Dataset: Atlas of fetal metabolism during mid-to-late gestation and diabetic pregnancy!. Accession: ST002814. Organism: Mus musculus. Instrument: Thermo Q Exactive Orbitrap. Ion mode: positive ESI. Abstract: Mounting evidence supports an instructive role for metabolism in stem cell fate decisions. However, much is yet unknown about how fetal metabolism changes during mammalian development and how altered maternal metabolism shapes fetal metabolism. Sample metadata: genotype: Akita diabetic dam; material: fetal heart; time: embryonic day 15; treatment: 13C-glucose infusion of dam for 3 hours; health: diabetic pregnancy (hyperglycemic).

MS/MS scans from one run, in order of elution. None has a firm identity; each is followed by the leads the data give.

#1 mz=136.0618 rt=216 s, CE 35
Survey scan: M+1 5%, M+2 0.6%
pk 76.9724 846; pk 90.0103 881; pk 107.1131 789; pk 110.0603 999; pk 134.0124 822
Tentative composition C5H6N5+. Some main peaks are unassigned, so the spectrum may be mixed.

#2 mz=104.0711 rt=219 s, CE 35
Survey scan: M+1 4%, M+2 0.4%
pk 57.0343 195 (C3H5O+); pk 58.0659 81 (C3H8N+); pk 75.0447 67 (C3H7O2+); pk 86.0396 46; pk 86.0606 965 (C4H8NO+); pk 104.0711 999 (precursor)
[M+H]+ of C4H9NO2; a weak lead is 3-aminoisobutanoic acid, CC(CN)C(=O)O or something close to it.
Candidates for C4H9NO2 [M+H]+, with the chance of each: 3-aminoisobutanoic acid, CC(CN)C(=O)O (0.40) | none of these (0.60)

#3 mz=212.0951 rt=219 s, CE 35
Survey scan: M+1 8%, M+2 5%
pk 58.0660 6 (C3H8N+); pk 72.0814 18 (C4H10N+); pk 90.0919 68 (C4H12NO+); pk 123.0113 55 (C3H7O3S+); pk 168.0690 36 (C5H14NO3S+); pk 212.0950 999 (precursor)
The ion is C7H18NO4S+. Class: Organic sulfonic acids and derivatives.
Candidates for C7H17NO4S [M+H]+, with the chance of each: C[N+](C)(CCO)CCCS(=O)(=O)[O-] (0.30) | none of these (0.70)

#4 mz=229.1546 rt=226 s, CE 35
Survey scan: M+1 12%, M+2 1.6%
pk 58.0659 6 (C3H8N+); pk 60.0815 14 (C3H10N+ protonated trimethylamine); pk 70.0658 31 (C4H8N+ pyrrolinium (proline/pyrrolidine immonium)); pk 114.0554 7 (C5H8NO2+); pk 124.0759 14 (C7H10NO+); pk 142.0864 134 (C7H12NO2+); pk 170.0813 15 (C8H12NO3+); pk 229.1548 999 (precursor)
[M]+ of C11H21N2O3, probably Tmap, CC(C(=O)N1CCCC1C(=O)[O-])[N+](C)(C)C. Class: Carboxylic acids and derivatives.
Candidates for C11H20N2O3 [M]+, with the chance of each: Tmap, CC(C(=O)N1CCCC1C(=O)[O-])[N+](C)(C)C (0.71) | none of these (0.29)

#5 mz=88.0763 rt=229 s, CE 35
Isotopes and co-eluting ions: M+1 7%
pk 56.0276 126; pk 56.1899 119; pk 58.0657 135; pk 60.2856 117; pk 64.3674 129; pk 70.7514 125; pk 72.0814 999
The ion is C4H10NO+. A better scan would help confirm this.

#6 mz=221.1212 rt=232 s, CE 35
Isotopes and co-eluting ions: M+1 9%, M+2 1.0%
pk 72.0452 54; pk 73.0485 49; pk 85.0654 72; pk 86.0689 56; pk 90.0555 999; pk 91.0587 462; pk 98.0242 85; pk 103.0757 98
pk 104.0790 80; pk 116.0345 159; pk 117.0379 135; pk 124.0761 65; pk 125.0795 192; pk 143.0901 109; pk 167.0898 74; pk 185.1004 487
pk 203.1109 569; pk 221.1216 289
The ion is C9H18NO5+. What was isolated is the M+1 isotope of that ion.

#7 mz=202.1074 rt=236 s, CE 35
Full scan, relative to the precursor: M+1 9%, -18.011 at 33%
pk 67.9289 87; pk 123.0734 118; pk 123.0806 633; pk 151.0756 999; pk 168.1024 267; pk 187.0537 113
Tentative composition C9H16NO4+.

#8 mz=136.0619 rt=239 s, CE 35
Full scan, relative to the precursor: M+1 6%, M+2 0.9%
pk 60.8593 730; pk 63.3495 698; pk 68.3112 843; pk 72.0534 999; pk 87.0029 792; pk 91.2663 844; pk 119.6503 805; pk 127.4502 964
Tentative composition C5H6N5+. A better scan would help confirm this. Some main peaks are unassigned, so the spectrum may be mixed.
